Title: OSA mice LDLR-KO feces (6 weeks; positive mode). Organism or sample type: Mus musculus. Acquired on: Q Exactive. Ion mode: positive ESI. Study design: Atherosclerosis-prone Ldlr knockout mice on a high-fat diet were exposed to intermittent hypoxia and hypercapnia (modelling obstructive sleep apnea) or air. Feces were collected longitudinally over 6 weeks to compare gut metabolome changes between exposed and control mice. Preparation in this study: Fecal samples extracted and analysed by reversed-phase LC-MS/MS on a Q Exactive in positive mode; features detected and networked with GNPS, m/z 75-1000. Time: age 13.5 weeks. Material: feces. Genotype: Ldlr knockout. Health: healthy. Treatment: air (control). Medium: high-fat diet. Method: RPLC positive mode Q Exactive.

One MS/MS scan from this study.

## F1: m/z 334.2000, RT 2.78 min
81.0699,30 [C6H9+]
86.0965,44 [C5H12N+]
105.0700,29 [C8H9+]
126.0220,42
126.0914,59 [C7H12NO+]
133.1014,27 [C10H13+]
145.1014,30 [C11H13+]
147.1170,56 [C11H15+]
163.1117,28 [C11H15O+]
164.0705,56 [C9H10NO2+]
193.1226,53 [C12H17O2+]
236.0892,35
253.1957,36
271.2055,61
298.1793,69 [C19H24NO2+ (2 H2O lost)]
316.1929,39 [C19H26NO3+ (H2O lost)]
317.2113,27
334.2020,100 [precursor]
Annotation: Ion formula probably C19H28NO4+.
